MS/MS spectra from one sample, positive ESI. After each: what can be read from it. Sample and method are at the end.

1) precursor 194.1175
m=107.0501 i=56 C7H7O+
m=108.0530 i=16
m=113.9361 i=7
m=135.0439 i=100 C8H7O2+
m=136.0481 i=6
m=140.9532 i=13
m=140.9745 i=8
m=164.9866 i=7
m=168.9863 i=8
m=170.9173 i=5
m=172.9371 i=5
m=172.9518 i=9
m=180.9187 i=9
m=194.1192 i=13 C11H16NO2+ (precursor)
Assignment: Ion formula probably C11H16NO2+. This scan alone may not settle the call. RT 0.9 min.

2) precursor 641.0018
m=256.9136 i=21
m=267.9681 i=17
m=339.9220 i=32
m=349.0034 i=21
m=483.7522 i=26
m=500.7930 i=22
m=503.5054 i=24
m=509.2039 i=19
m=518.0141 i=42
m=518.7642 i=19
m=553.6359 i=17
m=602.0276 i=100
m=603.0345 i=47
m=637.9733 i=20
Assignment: Likely inorganic or metal-containing ion. RT 1.0 min.

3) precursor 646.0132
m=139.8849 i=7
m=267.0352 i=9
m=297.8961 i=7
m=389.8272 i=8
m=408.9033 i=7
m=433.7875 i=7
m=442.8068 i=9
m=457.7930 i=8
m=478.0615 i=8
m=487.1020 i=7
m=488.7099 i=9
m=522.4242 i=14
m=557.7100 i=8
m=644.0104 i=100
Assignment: Likely inorganic or metal-containing ion. RT 1.2 min.

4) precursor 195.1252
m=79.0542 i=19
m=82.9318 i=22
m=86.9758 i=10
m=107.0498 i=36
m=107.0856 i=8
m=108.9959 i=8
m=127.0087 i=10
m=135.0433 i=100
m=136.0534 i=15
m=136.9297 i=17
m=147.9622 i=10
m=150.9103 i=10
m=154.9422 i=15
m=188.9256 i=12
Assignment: Unknown. RT 1.4 min.

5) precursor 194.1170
m=83.9391 i=7
m=84.9603 i=8
m=87.0429 i=8
m=105.0709 i=7 C8H9+
m=107.0490 i=100 C7H7O+
m=117.0566 i=9
m=124.1119 i=6 C8H14N+
m=135.0442 i=100 C8H7O2+
m=146.9550 i=10
m=151.1195 i=7
m=162.9214 i=7
m=168.9283 i=7
m=181.0681 i=11
m=181.9142 i=7
Assignment: Composition C11H16NO2+; not identified further. This scan alone may not settle the call. RT 1.6 min.
Possible structures for C11H16NO2 [M]+ (probability): 0.24 (4-carboxyphenyl)methyl-trimethylazanium, C[N+](C)(C)Cc1ccc(C(=O)O)cc1; 0.76 not listed

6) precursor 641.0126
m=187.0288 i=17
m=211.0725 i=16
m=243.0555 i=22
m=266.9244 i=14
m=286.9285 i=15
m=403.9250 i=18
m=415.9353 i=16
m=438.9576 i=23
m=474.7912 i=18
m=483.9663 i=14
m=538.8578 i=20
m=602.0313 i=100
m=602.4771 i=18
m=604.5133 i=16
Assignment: Likely inorganic or metal-containing ion. RT 1.6 min.

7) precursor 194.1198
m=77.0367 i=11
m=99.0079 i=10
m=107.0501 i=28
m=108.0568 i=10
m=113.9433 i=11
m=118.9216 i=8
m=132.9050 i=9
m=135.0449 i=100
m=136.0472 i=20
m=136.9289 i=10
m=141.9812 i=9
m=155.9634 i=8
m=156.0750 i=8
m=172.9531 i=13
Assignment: No annotation. RT 2.1 min.

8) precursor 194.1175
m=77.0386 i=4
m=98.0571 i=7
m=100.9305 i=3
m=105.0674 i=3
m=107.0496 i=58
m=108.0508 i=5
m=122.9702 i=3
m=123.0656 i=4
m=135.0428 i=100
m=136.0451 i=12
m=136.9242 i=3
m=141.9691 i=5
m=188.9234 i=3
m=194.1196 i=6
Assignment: Composition C11H16NO2+; not identified further. This scan alone may not settle the call. RT 2.2 min.

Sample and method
Mass spectrometer: maXis
Study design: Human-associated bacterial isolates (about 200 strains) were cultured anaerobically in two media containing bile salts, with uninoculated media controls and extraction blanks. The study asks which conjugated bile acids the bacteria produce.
Sample metadata: method: polar C18 reverse phase, positive ESI, maXis Q-ToF; run type: pooled QC
Dataset: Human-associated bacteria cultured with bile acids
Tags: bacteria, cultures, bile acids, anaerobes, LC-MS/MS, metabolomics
